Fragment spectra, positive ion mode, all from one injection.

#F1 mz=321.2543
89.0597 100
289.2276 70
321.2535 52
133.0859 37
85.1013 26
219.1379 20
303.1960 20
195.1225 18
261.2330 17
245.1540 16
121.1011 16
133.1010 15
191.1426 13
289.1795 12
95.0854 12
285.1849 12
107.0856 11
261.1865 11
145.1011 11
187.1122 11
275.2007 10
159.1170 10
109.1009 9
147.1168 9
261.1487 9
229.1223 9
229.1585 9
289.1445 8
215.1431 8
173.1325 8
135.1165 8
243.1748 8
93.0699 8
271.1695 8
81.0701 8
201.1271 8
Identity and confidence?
Losses from the precursor: CH4O to 289.2276, C2H4O2 to 261.2330. C19H33N2O2+; most likely C19H32N2O2 as [M+H]+. No structure assigned. A better scan would help confirm this. Confidence 0.71. It comes off at 349 s.

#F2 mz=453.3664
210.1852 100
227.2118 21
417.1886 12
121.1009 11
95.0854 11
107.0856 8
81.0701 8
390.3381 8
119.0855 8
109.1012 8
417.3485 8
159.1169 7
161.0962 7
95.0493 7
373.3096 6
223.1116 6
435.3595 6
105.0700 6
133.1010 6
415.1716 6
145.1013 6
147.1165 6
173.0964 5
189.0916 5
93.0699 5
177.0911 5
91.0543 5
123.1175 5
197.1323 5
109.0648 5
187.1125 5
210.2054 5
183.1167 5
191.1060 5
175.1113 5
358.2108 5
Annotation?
Tentative composition C26H49N2O4+. A better scan would help confirm this. Confidence 0.74. It comes off at 342 s.

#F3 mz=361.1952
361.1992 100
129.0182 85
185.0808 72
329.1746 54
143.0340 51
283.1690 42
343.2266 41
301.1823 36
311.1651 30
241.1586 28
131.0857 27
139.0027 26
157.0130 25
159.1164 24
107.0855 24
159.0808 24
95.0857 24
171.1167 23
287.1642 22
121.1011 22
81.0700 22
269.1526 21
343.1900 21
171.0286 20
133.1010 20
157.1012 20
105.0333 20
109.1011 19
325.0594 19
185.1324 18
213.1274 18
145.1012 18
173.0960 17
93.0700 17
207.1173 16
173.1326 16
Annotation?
Fragments with one fitting formula: 143.0340 C6H7O4+, 131.0857 C10H11+, 129.0182 C5H5O4+. It comes off at 354 s.

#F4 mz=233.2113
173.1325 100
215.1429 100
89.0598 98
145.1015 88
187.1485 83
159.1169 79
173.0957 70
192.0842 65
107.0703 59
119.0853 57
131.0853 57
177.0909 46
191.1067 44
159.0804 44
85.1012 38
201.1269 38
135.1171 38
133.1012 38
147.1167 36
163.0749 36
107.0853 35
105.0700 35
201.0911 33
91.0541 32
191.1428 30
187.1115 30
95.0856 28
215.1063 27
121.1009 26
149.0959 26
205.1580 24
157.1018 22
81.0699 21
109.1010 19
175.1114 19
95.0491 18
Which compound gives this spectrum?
Fragments: 135.1171 C10H15+, 107.0853 C8H11+, 107.0703 C4H11O3+, 85.1012 C6H13+. Tentative composition C13H29O3+. Some main peaks are unassigned, so the spectrum may be mixed. It comes off at 352 s.

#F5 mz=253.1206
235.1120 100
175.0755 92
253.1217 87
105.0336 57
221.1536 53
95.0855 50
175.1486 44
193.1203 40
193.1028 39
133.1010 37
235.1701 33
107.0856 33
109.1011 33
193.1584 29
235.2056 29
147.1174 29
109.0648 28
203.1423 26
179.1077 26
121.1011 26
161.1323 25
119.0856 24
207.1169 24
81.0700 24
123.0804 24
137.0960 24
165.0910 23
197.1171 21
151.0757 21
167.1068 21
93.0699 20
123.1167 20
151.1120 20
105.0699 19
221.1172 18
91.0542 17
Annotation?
Fragments with one fitting formula: 133.1010 C10H13+, 107.0856 C8H11+, 95.0855 C7H11+. It comes off at 344 s.

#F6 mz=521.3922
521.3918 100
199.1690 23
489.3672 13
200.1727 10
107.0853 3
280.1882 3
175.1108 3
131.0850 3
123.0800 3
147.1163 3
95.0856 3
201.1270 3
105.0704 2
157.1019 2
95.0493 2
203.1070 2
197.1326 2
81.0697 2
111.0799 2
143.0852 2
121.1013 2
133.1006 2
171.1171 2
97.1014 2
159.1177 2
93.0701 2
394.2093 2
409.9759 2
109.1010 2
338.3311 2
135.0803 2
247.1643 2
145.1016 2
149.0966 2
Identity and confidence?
Losses from the precursor: CH4O to 489.3672. Fragments with one fitting formula: 131.0850 C10H11+, 123.0800 C8H11O+, 107.0853 C8H11+. It comes off at 359 s.

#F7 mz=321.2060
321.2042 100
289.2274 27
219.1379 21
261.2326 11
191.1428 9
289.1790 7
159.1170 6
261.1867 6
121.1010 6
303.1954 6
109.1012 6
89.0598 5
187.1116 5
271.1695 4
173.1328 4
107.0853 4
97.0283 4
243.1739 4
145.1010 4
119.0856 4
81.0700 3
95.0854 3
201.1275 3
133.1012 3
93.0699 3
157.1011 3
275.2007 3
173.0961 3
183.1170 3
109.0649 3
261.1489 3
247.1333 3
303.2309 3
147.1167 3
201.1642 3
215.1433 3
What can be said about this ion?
Losses from the precursor: H2O to 303.1954, CH4O to 289.1790, CH2O2 to 275.2007. Main product ions: 289.1790 C18H25O3+, 219.1379 C14H19O2+, 191.1428 C13H19O+. Composition C19H29O4+; not identified further. Confidence 0.99. It comes off at 351 s.

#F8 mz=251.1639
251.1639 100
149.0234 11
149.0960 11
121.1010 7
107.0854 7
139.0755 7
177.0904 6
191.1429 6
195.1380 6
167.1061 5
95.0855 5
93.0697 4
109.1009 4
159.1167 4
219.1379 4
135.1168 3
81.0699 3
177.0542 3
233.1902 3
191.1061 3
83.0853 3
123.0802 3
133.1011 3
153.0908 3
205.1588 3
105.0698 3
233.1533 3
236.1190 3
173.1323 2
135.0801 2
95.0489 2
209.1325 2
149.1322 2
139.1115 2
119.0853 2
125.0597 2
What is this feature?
Losses from the precursor: H2O to 233.1533, CH4O to 219.1379, CH2O2 to 205.1588, C2H4O2 to 191.1429. Peaks explained: 149.0960 C10H13O+, 121.1010 C9H13+, 107.0854 C8H11+. Composition C15H23O3+; not identified further. Confidence 1.00. It comes off at 354 s.

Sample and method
Source given for the study: environmental samples
Acquired on: Q Exactive
This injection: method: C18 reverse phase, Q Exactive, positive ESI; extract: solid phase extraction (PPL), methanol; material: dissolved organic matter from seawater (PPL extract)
Dataset: Lab ETNP 2017 and 2018
Repository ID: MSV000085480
